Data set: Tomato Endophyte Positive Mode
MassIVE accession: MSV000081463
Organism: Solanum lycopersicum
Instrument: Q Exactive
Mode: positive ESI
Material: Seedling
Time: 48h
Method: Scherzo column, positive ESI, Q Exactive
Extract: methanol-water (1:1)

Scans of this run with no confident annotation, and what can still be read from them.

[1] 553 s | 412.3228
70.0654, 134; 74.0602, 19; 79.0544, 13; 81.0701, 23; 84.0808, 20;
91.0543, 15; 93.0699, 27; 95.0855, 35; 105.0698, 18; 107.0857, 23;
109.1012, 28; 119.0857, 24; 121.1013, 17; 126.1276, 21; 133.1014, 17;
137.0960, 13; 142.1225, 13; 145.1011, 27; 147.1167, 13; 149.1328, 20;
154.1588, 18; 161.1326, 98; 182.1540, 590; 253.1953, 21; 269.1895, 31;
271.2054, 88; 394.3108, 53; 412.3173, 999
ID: Fragments with one fitting formula: 161.1326 C12H17+, 95.0855 C7H11+, 70.0654 C4H8N+. Commonly read as 70.0654 (proline immonium), though other structures fit.

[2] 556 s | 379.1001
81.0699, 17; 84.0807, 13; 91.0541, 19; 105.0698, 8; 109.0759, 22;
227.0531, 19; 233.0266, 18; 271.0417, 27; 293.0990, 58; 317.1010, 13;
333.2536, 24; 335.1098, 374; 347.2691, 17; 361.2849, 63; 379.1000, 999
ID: Likely formula C16H20O9 ([M+Na]+, ion C16H20NaO9+).
Assigned peaks: 81.0699 C6H9+; 91.0541 C7H7+; 227.0531 C8H12NaO6+; 233.0266 C6H10NaO8+; 271.0417 C9H12NaO8+; 293.0990 C13H18NaO6+ (C3H2O3 lost); 335.1098 C15H20NaO7+ (CO2 lost); 379.1000 C16H20NaO9+ precursor
Structure candidates for C16H20O9 [M+Na]+, most likely first: 49% O=C(O)CC(=O)OCC1OC(OCc2ccccc2)C(O)C(O)C1O; 51% none of these

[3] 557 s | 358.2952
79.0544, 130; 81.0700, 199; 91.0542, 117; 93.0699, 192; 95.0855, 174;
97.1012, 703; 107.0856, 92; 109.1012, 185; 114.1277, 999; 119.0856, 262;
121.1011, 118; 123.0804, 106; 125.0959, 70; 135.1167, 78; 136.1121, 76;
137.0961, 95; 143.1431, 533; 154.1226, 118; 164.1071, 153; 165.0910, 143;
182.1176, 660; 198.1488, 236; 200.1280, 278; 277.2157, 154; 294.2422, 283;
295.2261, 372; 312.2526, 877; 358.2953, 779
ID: The ion is C20H40NO4+. A better scan would help confirm this.
Assigned peaks: 79.0544 C6H7+; 81.0700 C6H9+; 91.0542 C7H7+; 93.0699 C7H9+; 95.0855 C7H11+; 97.1012 C7H13+; 107.0856 C8H11+; 109.1012 C8H13+; 114.1277 C7H16N+; 119.0856 C9H11+; 121.1011 C9H13+; 123.0804 C8H11O+; 125.0959 C8H13O+; 135.1167 C10H15+; 136.1121 C9H14N+; 137.0961 C9H13O+; 143.1431 C9H19O+; 154.1226 C9H16NO+; 164.1071 C10H14NO+; 165.0910 C10H13O2+; 182.1176 C10H16NO2+; 198.1488 C11H20NO2+; 200.1280 C10H18NO3+; 277.2157 C18H29O2+ (C2H11NO2 lost); 294.2422 C18H32NO2+ (C2H8O2 lost); 295.2261 C18H31O3+ (C2H9NO lost); 312.2526 C18H34NO3+ (C2H6O lost); 358.2953 C20H40NO4+ precursor

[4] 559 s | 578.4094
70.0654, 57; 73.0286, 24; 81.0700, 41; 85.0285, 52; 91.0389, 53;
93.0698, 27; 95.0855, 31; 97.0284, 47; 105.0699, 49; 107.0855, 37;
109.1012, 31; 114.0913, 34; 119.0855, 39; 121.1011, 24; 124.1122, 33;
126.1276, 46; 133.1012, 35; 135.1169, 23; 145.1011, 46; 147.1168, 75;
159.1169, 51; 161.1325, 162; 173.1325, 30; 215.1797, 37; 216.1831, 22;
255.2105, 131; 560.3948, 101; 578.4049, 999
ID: Fragments with one fitting formula: 173.1325 C13H17+, 161.1325 C12H17+, 159.1169 C12H15+, 147.1168 C11H15+, 145.1011 C11H13+, 135.1169 C10H15+, 133.1012 C10H13+, 126.1276 C8H16N+, 124.1122 C8H14N+, 121.1011 C9H13+, 119.0855 C9H11+, 114.0913 C6H12NO+, 109.1012 C8H13+, 107.0855 C8H11+, 105.0699 C8H9+, 97.0284 C5H5O2+, 95.0855 C7H11+, 93.0698 C7H9+, 91.0389 C3H7O3+, 85.0285 C4H5O2+, 81.0700 C6H9+, 73.0286 C3H5O2+, 70.0654 C4H8N+. Commonly read as 70.0654 (proline immonium), though other structures fit.

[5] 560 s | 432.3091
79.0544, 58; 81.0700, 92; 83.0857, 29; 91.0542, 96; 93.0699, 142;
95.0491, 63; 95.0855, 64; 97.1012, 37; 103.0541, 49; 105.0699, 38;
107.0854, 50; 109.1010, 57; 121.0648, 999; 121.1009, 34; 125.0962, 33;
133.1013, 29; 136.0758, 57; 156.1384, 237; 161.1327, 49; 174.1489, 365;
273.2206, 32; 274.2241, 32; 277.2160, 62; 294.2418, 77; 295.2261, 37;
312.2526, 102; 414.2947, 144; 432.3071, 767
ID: Tentative formulas, best first: C26H42NO4+, score 0.85. Assuming C26H42NO4+: fragment formulas: 312.2526 C18H34NO3+, 294.2418 C18H32NO2+, 277.2160 C18H29O2+, 174.1489 C9H20NO2+, 161.1327 C12H17+, 156.1384 C9H18NO+, 136.0758 C8H10NO+, 121.0648 C8H9O+, 109.1010 C8H13+, 107.0854 C8H11+, 103.0541 C8H7+, 95.0855 C7H11+, 95.0491 C6H7O+, 93.0699 C7H9+, 91.0542 C7H7+, 81.0700 C6H9+, 79.0544 C6H7+.

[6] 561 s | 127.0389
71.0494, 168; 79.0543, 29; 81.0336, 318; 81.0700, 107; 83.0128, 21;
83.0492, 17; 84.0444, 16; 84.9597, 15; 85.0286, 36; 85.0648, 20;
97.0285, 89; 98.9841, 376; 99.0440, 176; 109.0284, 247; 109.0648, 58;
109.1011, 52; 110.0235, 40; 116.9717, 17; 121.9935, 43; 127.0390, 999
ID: The ion is C6H7O3+.
Assigned peaks: 71.0494 C4H7O+ (C2O2 lost); 81.0336 C5H5O+ (CH2O2 lost); 83.0128 C4H3O2+ (C2H4O lost); 83.0492 C5H7O+ (CO2 lost); 85.0286 C4H5O2+ (C2H2O lost); 97.0285 C5H5O2+ (CH2O lost); 99.0440 C5H7O2+ (CO lost); 109.0284 C6H5O2+ (H2O lost); 127.0390 C6H7O3+ precursor

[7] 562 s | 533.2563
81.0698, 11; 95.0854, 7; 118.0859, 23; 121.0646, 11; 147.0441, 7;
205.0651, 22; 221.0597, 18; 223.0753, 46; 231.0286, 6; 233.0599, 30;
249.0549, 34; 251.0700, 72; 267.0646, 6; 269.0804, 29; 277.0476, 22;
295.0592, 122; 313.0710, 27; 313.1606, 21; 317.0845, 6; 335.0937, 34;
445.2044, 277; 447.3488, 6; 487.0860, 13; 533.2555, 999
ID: Likely formula C23H42O12 ([M+Na]+, ion C23H42NaO12+).
Assigned peaks: 81.0698 C6H9+; 121.0646 C8H9O+; 205.0651 C15H9O+; 221.0597 C15H9O2+; 223.0753 C15H11O2+; 233.0599 C16H9O2+; 249.0549 C16H9O3+; 251.0700 C16H11O3+; 269.0804 C16H13O4+; 335.0937 C11H20NaO10+; 445.2044 C19H34NaO10+ (C4H8O2 lost); 533.2555 C23H42NaO12+ precursor

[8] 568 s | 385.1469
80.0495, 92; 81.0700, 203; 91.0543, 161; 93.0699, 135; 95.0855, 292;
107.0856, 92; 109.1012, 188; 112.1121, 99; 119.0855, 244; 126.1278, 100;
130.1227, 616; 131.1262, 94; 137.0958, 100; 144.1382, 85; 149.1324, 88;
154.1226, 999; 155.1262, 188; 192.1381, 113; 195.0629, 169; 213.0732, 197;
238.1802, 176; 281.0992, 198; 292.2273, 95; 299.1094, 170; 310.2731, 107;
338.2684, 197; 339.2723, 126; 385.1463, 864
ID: Tentative composition C16H26NaO9+. A better scan would help confirm this.

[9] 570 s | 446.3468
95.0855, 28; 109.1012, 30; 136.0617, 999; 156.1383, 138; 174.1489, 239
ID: Fragments with one fitting formula: 174.1489 C9H20NO2+, 156.1383 C9H18NO+, 136.0617 C5H6N5+. Commonly read as 136.0617 (protonated adenine), though other structures fit.

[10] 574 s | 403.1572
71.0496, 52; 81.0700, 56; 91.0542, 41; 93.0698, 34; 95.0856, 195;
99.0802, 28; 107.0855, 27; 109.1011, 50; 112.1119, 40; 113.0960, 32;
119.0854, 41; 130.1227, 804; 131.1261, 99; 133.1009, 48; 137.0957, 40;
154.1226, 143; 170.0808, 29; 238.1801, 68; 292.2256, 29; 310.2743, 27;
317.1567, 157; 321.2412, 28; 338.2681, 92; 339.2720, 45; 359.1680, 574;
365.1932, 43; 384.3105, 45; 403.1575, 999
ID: Likely formula C16H28O10 ([M+Na]+, ion C16H28NaO10+).

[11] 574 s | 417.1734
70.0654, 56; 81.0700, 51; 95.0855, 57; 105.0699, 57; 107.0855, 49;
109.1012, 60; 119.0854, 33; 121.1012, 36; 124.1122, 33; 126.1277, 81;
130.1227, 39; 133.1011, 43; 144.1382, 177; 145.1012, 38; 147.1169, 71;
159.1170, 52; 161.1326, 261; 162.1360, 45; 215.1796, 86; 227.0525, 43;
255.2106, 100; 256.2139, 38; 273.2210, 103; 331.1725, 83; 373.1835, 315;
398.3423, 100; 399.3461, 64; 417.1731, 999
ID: Neutral losses: CO2 to 373.1835, C3H2O3 to 331.1725. Fragments with one fitting formula: 161.1326 C12H17+, 159.1170 C12H15+, 147.1169 C11H15+, 145.1012 C11H13+, 144.1382 C8H18NO+, 133.1011 C10H13+, 130.1227 C7H16NO+, 126.1277 C8H16N+, 124.1122 C8H14N+, 121.1012 C9H13+, 119.0854 C9H11+, 109.1012 C8H13+, 107.0855 C8H11+, 105.0699 C8H9+, 95.0855 C7H11+, 81.0700 C6H9+, 70.0654 C4H8N+. Commonly read as 70.0654 (proline immonium), though other structures fit.

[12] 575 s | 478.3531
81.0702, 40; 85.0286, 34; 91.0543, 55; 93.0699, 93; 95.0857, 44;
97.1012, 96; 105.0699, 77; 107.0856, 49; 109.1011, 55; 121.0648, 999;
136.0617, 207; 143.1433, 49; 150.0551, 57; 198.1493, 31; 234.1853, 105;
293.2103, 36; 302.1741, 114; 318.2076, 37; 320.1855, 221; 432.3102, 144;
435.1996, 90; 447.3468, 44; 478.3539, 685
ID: Likely formula C28H47NO5 ([M+H]+, ion C28H48NO5+).
Assigned peaks: 91.0543 C7H7+; 93.0699 C7H9+; 95.0857 C7H11+; 97.1012 C7H13+; 105.0699 C8H9+; 107.0856 C8H11+; 109.1011 C8H13+; 121.0648 C8H9O+; 143.1433 C9H19O+; 150.0551 C8H8NO2+; 234.1853 C15H24NO+; 320.1855 C18H26NO4+; 432.3102 C26H42NO4+ (C2H6O lost); 478.3539 C28H48NO5+ precursor

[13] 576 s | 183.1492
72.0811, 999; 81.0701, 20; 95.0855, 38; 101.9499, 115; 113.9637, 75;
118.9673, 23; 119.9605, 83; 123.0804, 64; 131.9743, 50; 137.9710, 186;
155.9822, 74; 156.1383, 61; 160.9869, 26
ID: Likely formula C10H18N2O ([M+H]+, ion C10H19N2O+).
Assigned peaks: 72.0811 C4H10N+; 123.0804 C8H11O+ (C2H8N2 lost); 156.1383 C9H18NO+ (HCN lost)

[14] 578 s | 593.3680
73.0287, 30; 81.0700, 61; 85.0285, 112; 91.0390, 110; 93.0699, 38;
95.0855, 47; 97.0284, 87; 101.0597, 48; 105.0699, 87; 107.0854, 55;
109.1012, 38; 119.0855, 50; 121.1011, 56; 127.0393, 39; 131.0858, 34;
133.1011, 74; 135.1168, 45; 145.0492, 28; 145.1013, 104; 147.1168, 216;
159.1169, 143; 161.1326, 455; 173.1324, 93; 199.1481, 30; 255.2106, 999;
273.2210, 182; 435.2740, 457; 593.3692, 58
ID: Likely formula C33H52O9 ([M+H]+, ion C33H53O9+). Class: Steroids and steroid derivatives.
Assigned peaks: 81.0700 C6H9+; 85.0285 C4H5O2+; 91.0390 C3H7O3+; 95.0855 C7H11+; 97.0284 C5H5O2+; 101.0597 C5H9O2+; 105.0699 C8H9+; 107.0854 C8H11+; 119.0855 C9H11+; 121.1011 C9H13+; 133.1011 C10H13+; 135.1168 C10H15+; 145.1013 C11H13+; 147.1168 C11H15+; 159.1169 C12H15+; 161.1326 C12H17+; 173.1324 C13H17+; 255.2106 C19H27+; 273.2210 C19H29O+; 435.2740 C25H39O6+; 593.3692 C33H53O9+ precursor

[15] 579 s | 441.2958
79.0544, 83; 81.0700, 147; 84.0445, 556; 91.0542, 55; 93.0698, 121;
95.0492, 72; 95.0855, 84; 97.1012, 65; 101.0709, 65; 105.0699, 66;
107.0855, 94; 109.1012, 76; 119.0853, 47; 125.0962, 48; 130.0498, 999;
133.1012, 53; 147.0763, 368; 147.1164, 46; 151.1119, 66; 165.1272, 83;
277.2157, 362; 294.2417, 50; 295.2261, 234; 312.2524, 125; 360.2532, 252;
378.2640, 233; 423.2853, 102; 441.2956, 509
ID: Likely formula C23H40N2O6 ([M+H]+, ion C23H41N2O6+). Class: Carboxylic acids and derivatives.
Assigned peaks: 79.0544 C6H7+; 81.0700 C6H9+; 84.0445 C4H6NO+; 91.0542 C7H7+; 93.0698 C7H9+; 95.0492 C6H7O+; 95.0855 C7H11+; 97.1012 C7H13+; 101.0709 C4H9N2O+; 105.0699 C8H9+; 107.0855 C8H11+; 109.1012 C8H13+; 119.0853 C9H11+; 125.0962 C8H13O+; 130.0498 C5H8NO3+; 133.1012 C10H13+; 147.0763 C5H11N2O3+; 147.1164 C11H15+; 151.1119 C10H15O+; 165.1272 C11H17O+; 277.2157 C18H29O2+; 294.2417 C18H32NO2+; 295.2261 C18H31O3+; 312.2524 C18H34NO3+; 360.2532 C22H34NO3+ (CH7NO3 lost); 378.2640 C22H36NO4+ (CH5NO2 lost); 423.2853 C23H39N2O5+ (H2O lost); 441.2956 C23H41N2O6+ precursor

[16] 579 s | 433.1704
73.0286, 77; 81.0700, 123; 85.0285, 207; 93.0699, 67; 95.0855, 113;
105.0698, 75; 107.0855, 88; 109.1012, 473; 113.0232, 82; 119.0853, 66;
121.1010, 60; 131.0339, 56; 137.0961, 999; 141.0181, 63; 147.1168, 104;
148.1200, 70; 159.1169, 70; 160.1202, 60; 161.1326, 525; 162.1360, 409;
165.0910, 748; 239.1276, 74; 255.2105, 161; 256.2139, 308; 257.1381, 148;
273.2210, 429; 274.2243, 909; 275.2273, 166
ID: Tentative composition C19H29O11+.
Assigned peaks: 73.0286 C3H5O2+; 81.0700 C6H9+; 85.0285 C4H5O2+; 93.0699 C7H9+; 95.0855 C7H11+; 105.0698 C8H9+; 107.0855 C8H11+; 109.1012 C8H13+; 113.0232 C5H5O3+; 119.0853 C9H11+; 121.1010 C9H13+; 131.0339 C5H7O4+; 137.0961 C9H13O+; 141.0181 C6H5O4+; 147.1168 C11H15+; 159.1169 C12H15+; 161.1326 C12H17+; 165.0910 C10H13O2+; 239.1276 C13H19O4+; 257.1381 C13H21O5+

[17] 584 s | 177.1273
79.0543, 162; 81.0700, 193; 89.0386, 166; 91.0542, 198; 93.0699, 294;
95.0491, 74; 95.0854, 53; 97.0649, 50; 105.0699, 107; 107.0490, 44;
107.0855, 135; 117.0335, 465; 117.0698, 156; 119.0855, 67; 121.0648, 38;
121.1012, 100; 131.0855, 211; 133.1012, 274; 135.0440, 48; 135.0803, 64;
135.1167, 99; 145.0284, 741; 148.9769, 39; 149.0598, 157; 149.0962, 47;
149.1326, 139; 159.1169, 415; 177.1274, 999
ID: The ion is C12H17O+.
Assigned peaks: 79.0543 C6H7+ (C6H10O lost); 81.0700 C6H9+ (C6H8O lost); 89.0386 C7H5+ (C5H12O lost); 91.0542 C7H7+ (C5H10O lost); 93.0699 C7H9+ (C5H8O lost); 95.0491 C6H7O+ (C6H10 lost); 95.0854 C7H11+ (C5H6O lost); 97.0649 C6H9O+ (C6H8 lost); 105.0699 C8H9+ (C4H8O lost); 107.0490 C7H7O+ (C5H10 lost); 107.0855 C8H11+ (C4H6O lost); 117.0698 C9H9+ (C3H8O lost); 119.0855 C9H11+ (C3H6O lost); 121.0648 C8H9O+ (C4H8 lost); 121.1012 C9H13+ (C3H4O lost); 131.0855 C10H11+ (C2H6O lost); 133.1012 C10H13+ (C2H4O lost); 135.0803 C9H11O+ (C3H6 lost); 135.1167 C10H15+ (C2H2O lost); 149.0962 C10H13O+ (C2H4 lost); 149.1326 C11H17+ (CO lost); 159.1169 C12H15+ (H2O lost); 177.1274 C12H17O+ precursor

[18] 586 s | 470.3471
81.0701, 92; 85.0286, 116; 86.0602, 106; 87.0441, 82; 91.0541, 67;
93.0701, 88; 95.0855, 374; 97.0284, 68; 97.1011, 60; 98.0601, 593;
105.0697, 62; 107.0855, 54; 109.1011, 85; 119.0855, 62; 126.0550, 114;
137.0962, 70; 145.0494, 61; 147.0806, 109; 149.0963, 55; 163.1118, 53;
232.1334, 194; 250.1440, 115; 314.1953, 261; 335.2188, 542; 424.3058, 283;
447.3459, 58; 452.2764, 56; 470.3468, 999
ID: Tentative composition C26H48NO6+. This ion alone may not settle the call.
Assigned peaks: 81.0701 C6H9+; 85.0286 C4H5O2+; 86.0602 C4H8NO+; 87.0441 C4H7O2+; 91.0541 C7H7+; 93.0701 C7H9+; 95.0855 C7H11+; 97.0284 C5H5O2+; 97.1011 C7H13+; 98.0601 C5H8NO+; 105.0697 C8H9+; 107.0855 C8H11+; 109.1011 C8H13+; 119.0855 C9H11+; 126.0550 C6H8NO2+; 137.0962 C9H13O+; 145.0494 C6H9O4+; 147.0806 C10H11O+; 149.0963 C10H13O+; 163.1118 C11H15O+; 232.1334 C14H18NO2+; 250.1440 C14H20NO3+; 314.1953 C16H28NO5+; 424.3058 C24H42NO5+ (C2H6O lost); 470.3468 C26H48NO6+ precursor

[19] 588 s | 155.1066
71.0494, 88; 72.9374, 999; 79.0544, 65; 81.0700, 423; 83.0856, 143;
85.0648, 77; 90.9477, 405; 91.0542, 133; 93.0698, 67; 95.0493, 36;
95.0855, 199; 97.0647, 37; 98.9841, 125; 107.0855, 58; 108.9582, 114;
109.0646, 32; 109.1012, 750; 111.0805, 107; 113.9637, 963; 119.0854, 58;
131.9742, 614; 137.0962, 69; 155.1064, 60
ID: Likely formula C9H14O2 ([M+H]+, ion C9H15O2+). Some main peaks are unassigned, so the spectrum may be mixed.
